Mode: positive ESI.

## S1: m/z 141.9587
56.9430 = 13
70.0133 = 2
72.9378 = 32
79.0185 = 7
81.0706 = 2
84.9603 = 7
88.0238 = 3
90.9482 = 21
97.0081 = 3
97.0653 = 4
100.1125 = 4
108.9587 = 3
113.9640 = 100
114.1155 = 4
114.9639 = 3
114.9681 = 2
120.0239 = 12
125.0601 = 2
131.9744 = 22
Likely inorganic or metal-containing ion. Eluted at 0.6 min.

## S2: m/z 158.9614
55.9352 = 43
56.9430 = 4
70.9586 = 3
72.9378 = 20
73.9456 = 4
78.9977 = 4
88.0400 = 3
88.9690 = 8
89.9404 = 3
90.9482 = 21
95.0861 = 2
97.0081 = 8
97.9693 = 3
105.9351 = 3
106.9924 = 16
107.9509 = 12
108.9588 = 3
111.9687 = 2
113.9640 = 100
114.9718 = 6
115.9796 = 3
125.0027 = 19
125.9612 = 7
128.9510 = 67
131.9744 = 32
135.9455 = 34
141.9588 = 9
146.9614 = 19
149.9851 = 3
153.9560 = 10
Likely inorganic or metal-containing ion. Eluted at 0.6 min.

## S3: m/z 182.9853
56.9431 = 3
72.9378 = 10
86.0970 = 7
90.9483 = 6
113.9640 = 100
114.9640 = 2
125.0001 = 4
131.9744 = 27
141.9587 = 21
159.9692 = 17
Likely inorganic or metal-containing ion. Eluted at 0.6 min.

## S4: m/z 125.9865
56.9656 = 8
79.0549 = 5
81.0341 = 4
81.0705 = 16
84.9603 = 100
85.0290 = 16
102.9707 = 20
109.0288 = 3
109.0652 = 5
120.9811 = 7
Probably not a sample metabolite as such: calcium adduct ion, CaC3H4NO2+. Eluted at 0.7 min.

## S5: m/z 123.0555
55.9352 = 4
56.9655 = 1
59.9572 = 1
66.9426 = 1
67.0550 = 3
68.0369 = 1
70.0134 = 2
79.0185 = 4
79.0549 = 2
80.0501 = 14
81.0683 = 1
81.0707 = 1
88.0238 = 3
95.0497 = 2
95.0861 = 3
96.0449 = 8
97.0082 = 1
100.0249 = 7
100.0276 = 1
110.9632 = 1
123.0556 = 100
Assigned ions: 96.0449 C5H6NO+, 80.0501 C5H6N+, 79.0185 C5H3O+. Likely Nicotinamide, NC(=O)c1cccnc1 (C6H6N2O, [M+H]+). Likely class: Pyridines and derivatives. Eluted at 0.7 min.
Ranked candidates for C6H6N2O [M+H]+: Nicotinamide, NC(=O)c1cccnc1, p=85% | none of these, p=15%

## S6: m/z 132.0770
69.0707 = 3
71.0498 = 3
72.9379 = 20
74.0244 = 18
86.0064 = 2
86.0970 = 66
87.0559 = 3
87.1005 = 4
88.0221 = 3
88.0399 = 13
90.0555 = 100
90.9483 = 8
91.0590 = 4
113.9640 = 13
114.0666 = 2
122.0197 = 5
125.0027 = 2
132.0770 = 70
Likely Creatine, CN(CC(=O)O)C(=N)N (C4H9N3O2, [M+H]+). Likely class: Carboxylic acids and derivatives. Eluted at 0.7 min.
Ranked candidates for C4H9N3O2 [M+H]+: Creatine, CN(CC(=O)O)C(=N)N, p=84% | none of these, p=16%

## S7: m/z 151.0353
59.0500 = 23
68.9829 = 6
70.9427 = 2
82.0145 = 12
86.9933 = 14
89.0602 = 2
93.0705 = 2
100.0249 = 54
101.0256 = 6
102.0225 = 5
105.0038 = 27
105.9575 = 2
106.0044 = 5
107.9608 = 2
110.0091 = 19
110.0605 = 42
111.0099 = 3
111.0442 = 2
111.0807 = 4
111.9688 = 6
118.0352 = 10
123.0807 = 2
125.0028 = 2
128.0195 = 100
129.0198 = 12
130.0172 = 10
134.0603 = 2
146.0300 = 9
Probably not a sample metabolite as such: magnesium adduct ion, MgC5H7N2O2+. A better scan would help confirm this. Eluted at 0.7 min.

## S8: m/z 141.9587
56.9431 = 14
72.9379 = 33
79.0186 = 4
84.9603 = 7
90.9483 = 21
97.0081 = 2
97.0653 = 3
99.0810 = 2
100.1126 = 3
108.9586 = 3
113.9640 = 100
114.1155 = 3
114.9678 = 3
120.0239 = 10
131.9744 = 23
Likely inorganic or metal-containing ion. Eluted at 0.8 min.

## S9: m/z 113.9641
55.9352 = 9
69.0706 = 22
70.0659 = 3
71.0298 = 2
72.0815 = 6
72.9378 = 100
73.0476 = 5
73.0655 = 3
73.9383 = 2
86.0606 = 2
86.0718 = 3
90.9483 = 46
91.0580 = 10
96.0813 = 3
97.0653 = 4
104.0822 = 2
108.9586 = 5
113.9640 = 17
Probably not a sample metabolite as such: iron adduct ion, FeC2H4NO+. Eluted at 0.8 min.

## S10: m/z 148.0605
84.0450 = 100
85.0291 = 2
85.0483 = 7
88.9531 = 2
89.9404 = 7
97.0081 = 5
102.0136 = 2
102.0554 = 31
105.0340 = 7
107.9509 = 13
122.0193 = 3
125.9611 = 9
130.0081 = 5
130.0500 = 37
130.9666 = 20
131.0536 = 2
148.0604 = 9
Likely glutamic acid, NC(CCC(=O)O)C(=O)O (C5H9NO4, [M+H]+). Likely class: Carboxylic acids and derivatives. A better scan would help confirm this. Eluted at 0.8 min.
Ranked candidates for C5H9NO4 [M+H]+: glutamic acid, NC(CCC(=O)O)C(=O)O, p=88% | none of these, p=12%

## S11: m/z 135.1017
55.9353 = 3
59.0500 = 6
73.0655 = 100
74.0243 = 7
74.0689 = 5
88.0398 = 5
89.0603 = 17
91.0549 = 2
Main product ions: 89.0603 C4H9O2+, 73.0655 C4H9O+, 59.0500 C3H7O+. Likely 2-(2-Ethoxyethoxy)ethanol, CCOCCOCCO (C6H14O3, [M+H]+). Likely class: Organooxygen compounds. Eluted at 0.8 min.
Ranked candidates for C6H14O3 [M+H]+: 2-(2-Ethoxyethoxy)ethanol, CCOCCOCCO, p=80% | none of these, p=20%

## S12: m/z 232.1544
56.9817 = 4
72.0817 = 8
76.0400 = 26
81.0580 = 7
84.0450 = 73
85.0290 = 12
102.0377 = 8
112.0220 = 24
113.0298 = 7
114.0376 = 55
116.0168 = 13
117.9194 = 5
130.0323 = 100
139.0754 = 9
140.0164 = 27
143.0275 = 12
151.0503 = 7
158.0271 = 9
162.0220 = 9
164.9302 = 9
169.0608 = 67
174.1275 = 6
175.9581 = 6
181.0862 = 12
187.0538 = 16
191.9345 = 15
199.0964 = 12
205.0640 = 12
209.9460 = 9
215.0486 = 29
Main product ions: 139.0754 C8H11O2+, 85.0290 C4H5O2+, 84.0450 C4H6NO+, 76.0400 C2H6NO2+, 72.0817 C4H10N+. Best ion formula, uncertain: C11H22NO4+. Much of the strong signal is not assigned to this ion. Eluted at 0.8 min.

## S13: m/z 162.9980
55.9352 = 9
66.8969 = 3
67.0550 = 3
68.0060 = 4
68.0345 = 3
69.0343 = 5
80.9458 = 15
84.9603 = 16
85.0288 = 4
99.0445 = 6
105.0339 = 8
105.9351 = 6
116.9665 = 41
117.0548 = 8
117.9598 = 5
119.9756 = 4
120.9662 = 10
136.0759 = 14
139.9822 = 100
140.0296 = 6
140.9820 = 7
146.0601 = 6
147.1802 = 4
Likely inorganic or metal-containing ion. Eluted at 0.9 min.

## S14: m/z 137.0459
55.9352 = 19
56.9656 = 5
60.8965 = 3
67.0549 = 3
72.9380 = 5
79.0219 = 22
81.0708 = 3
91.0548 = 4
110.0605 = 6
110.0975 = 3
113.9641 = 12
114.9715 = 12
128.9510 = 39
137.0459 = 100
Ion formula C5H5N4O+; adduct and structure open. A better scan would help confirm this. Much of the strong signal is not assigned to this ion. Eluted at 0.9 min.

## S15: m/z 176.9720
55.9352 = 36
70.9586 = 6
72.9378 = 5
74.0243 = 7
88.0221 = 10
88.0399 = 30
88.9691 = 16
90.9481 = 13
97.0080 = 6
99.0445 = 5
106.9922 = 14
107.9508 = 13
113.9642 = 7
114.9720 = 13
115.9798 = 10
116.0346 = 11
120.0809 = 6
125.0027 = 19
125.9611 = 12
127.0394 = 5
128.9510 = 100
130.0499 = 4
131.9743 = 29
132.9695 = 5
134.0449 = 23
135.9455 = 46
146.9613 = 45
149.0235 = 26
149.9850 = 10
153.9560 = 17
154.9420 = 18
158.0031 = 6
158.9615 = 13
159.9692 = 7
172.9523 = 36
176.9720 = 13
Likely inorganic or metal-containing ion. Eluted at 0.9 min.

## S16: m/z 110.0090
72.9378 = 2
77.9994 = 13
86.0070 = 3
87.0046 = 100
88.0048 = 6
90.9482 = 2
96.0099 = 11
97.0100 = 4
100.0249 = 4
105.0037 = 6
Probably not a sample metabolite as such: magnesium adduct ion, MgC3H4NO2+. Eluted at 1.0 min.

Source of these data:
Sample origin: Homo sapiens
Mass spectrometer: Q Exactive
Study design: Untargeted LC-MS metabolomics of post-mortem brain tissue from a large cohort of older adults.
Sample: material: brain tissue
Dataset: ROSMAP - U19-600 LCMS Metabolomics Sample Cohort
